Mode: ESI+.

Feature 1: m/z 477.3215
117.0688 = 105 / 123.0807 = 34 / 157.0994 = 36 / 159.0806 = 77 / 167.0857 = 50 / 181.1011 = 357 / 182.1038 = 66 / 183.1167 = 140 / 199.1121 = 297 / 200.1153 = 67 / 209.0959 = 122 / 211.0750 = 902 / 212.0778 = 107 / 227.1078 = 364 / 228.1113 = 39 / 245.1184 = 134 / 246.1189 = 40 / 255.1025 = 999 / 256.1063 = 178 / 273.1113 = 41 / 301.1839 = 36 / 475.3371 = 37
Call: Best ion formula, uncertain: C28H45O6+. A better scan would help confirm this. Estimated probability 0.79. Elutes at 6.4 min.

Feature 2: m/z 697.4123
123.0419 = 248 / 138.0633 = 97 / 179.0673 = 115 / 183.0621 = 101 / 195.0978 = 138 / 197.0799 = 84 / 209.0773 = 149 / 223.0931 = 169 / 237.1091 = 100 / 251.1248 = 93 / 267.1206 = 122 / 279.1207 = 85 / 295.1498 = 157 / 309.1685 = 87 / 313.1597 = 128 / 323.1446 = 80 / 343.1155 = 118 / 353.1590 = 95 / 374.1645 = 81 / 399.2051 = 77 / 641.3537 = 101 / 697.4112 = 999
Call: Not annotated. Elutes at 5.9 min.

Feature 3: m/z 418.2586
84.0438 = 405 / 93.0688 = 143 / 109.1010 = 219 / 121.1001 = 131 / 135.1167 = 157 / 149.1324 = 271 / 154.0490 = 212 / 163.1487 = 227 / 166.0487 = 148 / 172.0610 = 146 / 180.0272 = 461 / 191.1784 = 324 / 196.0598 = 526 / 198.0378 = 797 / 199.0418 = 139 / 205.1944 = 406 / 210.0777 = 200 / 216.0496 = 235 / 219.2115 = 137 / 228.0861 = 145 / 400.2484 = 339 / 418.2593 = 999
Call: Fragment formulas: 400.2484 C24H34NO4+, 205.1944 C15H25+, 196.0598 C9H10NO4+, 191.1784 C14H23+, 149.1324 C11H17+, 84.0438 C4H6NO+. Likely formula C24H35NO5 ([M+H]+, ion C24H36NO5+). Estimated probability 0.81. Elutes at 5.7 min.
Chance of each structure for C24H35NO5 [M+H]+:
  CC=C(C)C1CCC2CC(C)CC(C)C2C1C(O)=C1C(=O)NC(CCC(=O)O)C1=O (in silico): 10%
  none of these: 90%

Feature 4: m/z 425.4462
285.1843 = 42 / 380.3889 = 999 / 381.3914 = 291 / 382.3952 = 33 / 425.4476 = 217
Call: Ranked ion formulas (unconfirmed): C27H57N2O+ (score 0.47, explains 43%). Elutes at 5.9 min.

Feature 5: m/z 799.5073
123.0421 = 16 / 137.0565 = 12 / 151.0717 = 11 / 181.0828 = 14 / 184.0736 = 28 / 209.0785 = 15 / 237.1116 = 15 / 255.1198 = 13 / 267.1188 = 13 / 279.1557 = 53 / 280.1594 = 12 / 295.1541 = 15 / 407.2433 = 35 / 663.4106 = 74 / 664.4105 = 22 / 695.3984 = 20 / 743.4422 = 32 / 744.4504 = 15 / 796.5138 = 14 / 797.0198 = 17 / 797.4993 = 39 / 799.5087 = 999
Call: Mass differences fit C4H8 to 743.4422. Elutes at 6.6 min.

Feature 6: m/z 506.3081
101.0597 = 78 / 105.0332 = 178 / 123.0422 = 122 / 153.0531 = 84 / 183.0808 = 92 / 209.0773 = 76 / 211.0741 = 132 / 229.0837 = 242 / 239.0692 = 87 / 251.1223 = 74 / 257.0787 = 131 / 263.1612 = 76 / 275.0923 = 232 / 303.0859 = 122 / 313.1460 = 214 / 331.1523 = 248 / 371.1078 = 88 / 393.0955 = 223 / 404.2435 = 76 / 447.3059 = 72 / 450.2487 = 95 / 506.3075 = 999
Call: Fragments with one fitting formula: 101.0597 C5H9O2+. Elutes at 5.6 min.

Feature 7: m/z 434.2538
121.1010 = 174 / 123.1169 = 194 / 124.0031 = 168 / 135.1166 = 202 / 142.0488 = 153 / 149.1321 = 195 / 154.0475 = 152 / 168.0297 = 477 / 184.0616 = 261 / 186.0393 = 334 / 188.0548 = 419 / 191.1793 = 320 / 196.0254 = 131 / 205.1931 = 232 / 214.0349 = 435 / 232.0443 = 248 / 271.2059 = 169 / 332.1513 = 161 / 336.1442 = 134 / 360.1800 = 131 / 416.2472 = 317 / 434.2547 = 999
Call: Main product ions: 214.0349 C8H8NO6+, 191.1793 C14H23+, 188.0548 C7H10NO5+, 186.0393 C7H8NO5+, 149.1321 C11H17+, 135.1166 C10H15+. Likely formula C24H35NO6 ([M+H]+, ion C24H36NO6+). Estimated probability 0.78. Elutes at 5.5 min.

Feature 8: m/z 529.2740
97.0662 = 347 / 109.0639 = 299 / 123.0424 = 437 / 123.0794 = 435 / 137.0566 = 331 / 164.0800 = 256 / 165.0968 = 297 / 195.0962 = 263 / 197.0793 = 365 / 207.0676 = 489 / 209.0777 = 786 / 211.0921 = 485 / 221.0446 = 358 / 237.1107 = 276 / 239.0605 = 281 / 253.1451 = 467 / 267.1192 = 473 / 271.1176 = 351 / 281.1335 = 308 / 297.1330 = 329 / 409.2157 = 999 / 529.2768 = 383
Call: Not annotated. Elutes at 5.9 min.

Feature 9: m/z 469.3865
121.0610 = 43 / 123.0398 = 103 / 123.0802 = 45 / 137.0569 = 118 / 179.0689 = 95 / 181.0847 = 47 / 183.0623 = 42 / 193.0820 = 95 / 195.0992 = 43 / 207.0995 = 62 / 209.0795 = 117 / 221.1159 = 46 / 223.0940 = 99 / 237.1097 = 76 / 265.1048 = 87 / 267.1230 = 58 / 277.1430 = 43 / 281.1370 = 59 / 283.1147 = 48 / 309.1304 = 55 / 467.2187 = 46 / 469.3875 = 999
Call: Fragments with one fitting formula: 123.0802 C8H11O+. Elutes at 7.0 min.

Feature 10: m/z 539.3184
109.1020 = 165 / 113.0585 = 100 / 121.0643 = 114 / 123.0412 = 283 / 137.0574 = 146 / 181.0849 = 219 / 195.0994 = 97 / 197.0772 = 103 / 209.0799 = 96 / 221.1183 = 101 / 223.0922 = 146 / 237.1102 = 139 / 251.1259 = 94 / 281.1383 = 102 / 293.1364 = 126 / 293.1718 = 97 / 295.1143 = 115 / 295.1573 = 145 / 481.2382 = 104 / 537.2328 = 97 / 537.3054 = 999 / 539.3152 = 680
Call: Fragments with one fitting formula: 121.0643 C8H9O+. Elutes at 6.1 min.

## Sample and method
Source: Mortierella alpina
Acquired on: impact HD
Preparation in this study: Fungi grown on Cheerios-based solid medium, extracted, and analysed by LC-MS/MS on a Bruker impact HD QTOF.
Medium: Cheerios-based medium
Material: fungal culture extract
Title: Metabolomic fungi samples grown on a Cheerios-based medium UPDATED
